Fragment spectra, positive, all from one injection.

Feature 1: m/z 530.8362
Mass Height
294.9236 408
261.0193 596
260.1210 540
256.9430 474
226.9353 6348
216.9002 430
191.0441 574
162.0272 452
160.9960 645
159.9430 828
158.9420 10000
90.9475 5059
Likely inorganic or metal-containing ion. Elutes at 10.7 min.

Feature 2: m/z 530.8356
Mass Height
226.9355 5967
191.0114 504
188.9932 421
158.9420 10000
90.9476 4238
Likely inorganic or metal-containing ion. Elutes at 10.7 min.

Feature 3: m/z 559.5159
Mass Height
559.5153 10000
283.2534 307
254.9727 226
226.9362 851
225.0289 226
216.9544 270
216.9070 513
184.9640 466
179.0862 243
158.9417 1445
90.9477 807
Likely inorganic or metal-containing ion. Elutes at 10.9 min.

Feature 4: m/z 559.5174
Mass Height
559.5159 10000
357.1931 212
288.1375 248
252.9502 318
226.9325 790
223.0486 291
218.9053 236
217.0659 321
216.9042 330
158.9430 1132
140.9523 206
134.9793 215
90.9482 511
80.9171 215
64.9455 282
Likely inorganic or metal-containing ion. Elutes at 10.9 min.

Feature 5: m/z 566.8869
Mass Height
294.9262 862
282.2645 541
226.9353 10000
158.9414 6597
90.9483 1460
Likely inorganic or metal-containing ion. Elutes at 10.9 min.

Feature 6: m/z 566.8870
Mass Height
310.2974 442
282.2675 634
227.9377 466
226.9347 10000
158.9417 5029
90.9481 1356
Likely inorganic or metal-containing ion. Elutes at 11.0 min.

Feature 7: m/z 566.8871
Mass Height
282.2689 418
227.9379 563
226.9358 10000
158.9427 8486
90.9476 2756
Likely inorganic or metal-containing ion. Elutes at 11.0 min.

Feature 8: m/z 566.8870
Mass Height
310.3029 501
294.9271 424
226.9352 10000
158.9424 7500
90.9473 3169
Likely inorganic or metal-containing ion. Elutes at 11.0 min.

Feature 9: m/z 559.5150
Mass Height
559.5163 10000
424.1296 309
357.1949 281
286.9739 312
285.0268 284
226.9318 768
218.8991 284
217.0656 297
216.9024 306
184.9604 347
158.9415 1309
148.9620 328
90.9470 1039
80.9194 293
Likely inorganic or metal-containing ion. This scan alone may not settle the call. Elutes at 11.0 min.

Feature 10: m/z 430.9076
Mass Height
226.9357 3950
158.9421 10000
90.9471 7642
Likely inorganic or metal-containing ion. Elutes at 11.0 min.

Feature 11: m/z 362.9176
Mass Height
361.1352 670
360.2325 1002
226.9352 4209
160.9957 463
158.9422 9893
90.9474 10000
Likely inorganic or metal-containing ion. Elutes at 11.0 min.

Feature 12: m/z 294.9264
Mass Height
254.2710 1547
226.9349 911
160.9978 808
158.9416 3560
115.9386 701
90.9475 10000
Likely inorganic or metal-containing ion. Elutes at 11.0 min.

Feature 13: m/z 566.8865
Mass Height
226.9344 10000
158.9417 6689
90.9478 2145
Likely inorganic or metal-containing ion. Elutes at 11.0 min.

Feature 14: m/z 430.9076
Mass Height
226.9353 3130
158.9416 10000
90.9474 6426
Likely inorganic or metal-containing ion. Elutes at 11.1 min.

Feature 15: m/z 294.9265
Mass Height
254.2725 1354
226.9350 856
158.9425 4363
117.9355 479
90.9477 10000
Likely inorganic or metal-containing ion. Elutes at 11.1 min.

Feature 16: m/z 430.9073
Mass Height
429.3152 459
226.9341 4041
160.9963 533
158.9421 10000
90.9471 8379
Likely inorganic or metal-containing ion. Elutes at 11.1 min.

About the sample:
Source given for the study: Rivulariaceae
MS platform: maXis
Method: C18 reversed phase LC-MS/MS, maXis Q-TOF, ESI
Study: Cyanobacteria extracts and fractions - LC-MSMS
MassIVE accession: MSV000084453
